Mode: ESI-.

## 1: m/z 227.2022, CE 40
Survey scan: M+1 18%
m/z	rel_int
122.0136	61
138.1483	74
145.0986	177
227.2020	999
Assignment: Ion formula probably C14H27O2-. RT 105 s.

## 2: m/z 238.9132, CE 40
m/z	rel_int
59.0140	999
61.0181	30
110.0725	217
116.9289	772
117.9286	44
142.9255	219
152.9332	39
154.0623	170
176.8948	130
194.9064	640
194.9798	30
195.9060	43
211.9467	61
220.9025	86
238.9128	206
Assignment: Reads as inorganic or metal-containing ion. The spectrum may be mixed. RT 107 s.

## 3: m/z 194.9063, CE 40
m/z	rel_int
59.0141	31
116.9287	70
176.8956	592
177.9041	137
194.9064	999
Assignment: Reads as inorganic or metal-containing ion. RT 108 s.

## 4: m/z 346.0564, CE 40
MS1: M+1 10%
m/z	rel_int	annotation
78.9593	999	O3P- metaphosphate
96.9699	223	H2O4P- dihydrogen phosphate
127.9792	65
134.0480	142	C5H4N5- deprotonated adenine
168.0847	61
211.0025	75
346.0566	414	C10H13N5O7P- precursor
Assignment: Likely adenosine 5'-monophosphate, Nc1ncnc2c1ncn2C1OC(COP(=O)(O)O)C(O)C1O (C10H14N5O7P, [M-H]-). Likely class: Purine nucleotides. RT 108 s.
Candidates for C10H14N5O7P [M-H]-, with the chance of each: adenosine 5'-monophosphate, Nc1ncnc2c1ncn2C1OC(COP(=O)(O)O)C(O)C1O, p=85% | not listed, p=15%

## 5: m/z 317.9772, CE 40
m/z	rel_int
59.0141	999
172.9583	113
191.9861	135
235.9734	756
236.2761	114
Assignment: Probably not a sample metabolite as such: salt cluster ion, C6H11NO8PNaK-. A better scan would help confirm this. RT 109 s.

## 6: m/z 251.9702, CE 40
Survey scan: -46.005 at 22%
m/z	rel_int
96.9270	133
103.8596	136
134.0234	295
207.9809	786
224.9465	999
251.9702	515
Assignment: Reads as inorganic or metal-containing ion. RT 109 s.

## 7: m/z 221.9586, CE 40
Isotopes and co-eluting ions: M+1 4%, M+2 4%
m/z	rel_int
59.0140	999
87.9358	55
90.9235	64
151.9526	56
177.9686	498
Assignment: Precursor loses CO2 to 177.9686. RT 111 s.

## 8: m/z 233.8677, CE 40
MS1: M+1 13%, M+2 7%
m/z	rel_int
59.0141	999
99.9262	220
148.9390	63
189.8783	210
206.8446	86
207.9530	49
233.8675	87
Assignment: Reads as inorganic or metal-containing ion. RT 111 s.

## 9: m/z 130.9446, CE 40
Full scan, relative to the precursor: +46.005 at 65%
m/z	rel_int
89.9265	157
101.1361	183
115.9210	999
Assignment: Reads as inorganic or metal-containing ion. RT 111 s.

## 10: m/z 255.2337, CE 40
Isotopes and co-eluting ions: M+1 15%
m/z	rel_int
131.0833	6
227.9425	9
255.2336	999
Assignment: Ion formula probably C16H31O2-. A better scan would help confirm this. RT 112 s.

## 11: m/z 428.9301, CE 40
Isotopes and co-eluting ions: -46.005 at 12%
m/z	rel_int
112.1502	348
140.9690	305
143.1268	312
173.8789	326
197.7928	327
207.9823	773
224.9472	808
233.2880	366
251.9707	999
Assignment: Probably not a sample metabolite as such: copper adduct ion, CuC16H7O9Na-. RT 112 s.

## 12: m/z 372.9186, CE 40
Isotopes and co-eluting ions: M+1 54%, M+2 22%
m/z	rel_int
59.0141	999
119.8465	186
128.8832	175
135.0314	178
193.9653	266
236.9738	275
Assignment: No confident match or formula. RT 112 s.

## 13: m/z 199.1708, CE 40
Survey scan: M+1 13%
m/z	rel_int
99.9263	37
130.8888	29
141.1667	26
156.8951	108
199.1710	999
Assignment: Ion formula C12H23O2-; adduct and structure open. RT 114 s.

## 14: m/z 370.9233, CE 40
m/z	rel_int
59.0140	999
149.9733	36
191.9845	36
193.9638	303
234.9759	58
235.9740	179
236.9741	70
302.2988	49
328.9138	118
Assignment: Reads as inorganic or metal-containing ion. RT 114 s.

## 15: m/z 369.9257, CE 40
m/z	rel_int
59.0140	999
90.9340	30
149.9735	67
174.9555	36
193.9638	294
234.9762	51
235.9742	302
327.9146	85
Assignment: Reads as inorganic or metal-containing ion. RT 114 s.

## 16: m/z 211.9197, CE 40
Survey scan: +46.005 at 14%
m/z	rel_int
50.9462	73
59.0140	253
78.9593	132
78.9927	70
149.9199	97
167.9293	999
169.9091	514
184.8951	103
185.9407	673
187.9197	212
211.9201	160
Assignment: Reads as inorganic or metal-containing ion. RT 115 s.

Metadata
Organism: Mus musculus
Mass spectrometer: Thermo Q Exactive HF hybrid Orbitrap
Sample metadata: material: anterior cingulate cortex; strain: C57 (wild-type control for Shank3b); genotype: wild type; chromatography: Reversed phase; Thermo Hypersil GOLD aQ (100 x 2.1mm,1.9um); sample source: Anterior Cingulate Cortex; treatment: WT
Project: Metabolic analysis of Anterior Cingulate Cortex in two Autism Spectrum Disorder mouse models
